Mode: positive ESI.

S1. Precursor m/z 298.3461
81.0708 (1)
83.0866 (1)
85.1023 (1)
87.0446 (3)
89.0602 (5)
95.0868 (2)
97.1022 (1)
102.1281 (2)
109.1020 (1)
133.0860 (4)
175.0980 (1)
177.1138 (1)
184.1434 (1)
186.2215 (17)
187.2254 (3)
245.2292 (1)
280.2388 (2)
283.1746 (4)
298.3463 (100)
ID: Best ion formula, uncertain: C20H44N+. Observed at 6.6 min.

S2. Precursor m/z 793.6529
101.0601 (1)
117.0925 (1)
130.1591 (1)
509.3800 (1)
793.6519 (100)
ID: Best ion formula, uncertain: C46H90NaO8+. Another ion of the same compound would help confirm this. Observed at 6.7 min.

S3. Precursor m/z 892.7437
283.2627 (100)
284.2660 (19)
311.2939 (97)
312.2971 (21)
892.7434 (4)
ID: [M+NH4]+ of C50H98O11; probably CCCCCCCCCCCCCCCCCC(=O)OCCOCCOCCOCCOCCOCCOCCOCCOC(=O)CCCCCCCCCCCCCCC or a near isomer. Class: Glycerolipids. Observed at 6.7 min.
Ranked candidates for C50H98O11 [M+NH4]+: CCCCCCCCCCCCCCCCCC(=O)OCCOCCOCCOCCOCCOCCOCCOCCOC(=O)CCCCCCCCCCCCCCC: 0.75; none of these: 0.25

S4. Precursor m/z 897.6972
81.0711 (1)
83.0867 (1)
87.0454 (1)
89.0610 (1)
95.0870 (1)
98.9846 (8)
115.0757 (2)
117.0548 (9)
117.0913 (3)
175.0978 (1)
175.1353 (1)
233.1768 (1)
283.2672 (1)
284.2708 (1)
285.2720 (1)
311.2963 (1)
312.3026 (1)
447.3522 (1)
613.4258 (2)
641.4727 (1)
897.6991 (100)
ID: [M+Na]+ of C50H98O11; a weak lead is CCCCCCCCCCCCCCCCCC(=O)OCCOCCOCCOCCOCCOCCOCCOCCOC(=O)CCCCCCCCCCCCCCC or something close to it. Class: Glycerolipids. Another ion of the same compound would help confirm this. Observed at 6.7 min.

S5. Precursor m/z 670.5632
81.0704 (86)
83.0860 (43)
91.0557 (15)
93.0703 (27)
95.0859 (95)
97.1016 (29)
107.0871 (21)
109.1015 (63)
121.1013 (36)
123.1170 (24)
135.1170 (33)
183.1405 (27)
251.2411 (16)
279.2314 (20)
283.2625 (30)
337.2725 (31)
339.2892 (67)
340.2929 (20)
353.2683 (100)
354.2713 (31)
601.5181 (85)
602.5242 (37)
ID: Fragment formulas: 353.2683 C21H37O4+, 95.0859 C7H11+, 81.0704 C6H9+. Best ion formula, uncertain: C39H76NO7+. Observed at 6.7 min.

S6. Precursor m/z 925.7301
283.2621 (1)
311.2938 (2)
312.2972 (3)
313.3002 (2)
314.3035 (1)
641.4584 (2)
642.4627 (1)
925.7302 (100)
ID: Main product ions: 641.4584 C34H66NaO9+, 311.2938 C20H39O2+. Best ion formula, uncertain: C52H102NaO11+. Observed at 6.7 min.

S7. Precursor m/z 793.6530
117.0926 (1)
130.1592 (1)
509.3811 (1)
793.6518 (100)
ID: Best ion formula, uncertain: C46H90NaO8+. Another ion of the same compound would help confirm this. Observed at 6.8 min.

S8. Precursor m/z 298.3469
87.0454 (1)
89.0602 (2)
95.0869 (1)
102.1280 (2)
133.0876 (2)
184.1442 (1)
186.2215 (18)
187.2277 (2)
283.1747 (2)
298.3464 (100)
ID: Best ion formula, uncertain: C20H44N+. Class: Organonitrogen compounds. Observed at 6.8 min.

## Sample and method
Source: Homo sapiens
Instrument: Q Exactive
Preparation in this study: Dry skin swabs extracted and analysed by LC-MS on a Q Exactive; injection and extraction blanks included.
Time: 18 days since placement
Material: skin swab, left hip (dry swab)
Clinical group: post rupture
Data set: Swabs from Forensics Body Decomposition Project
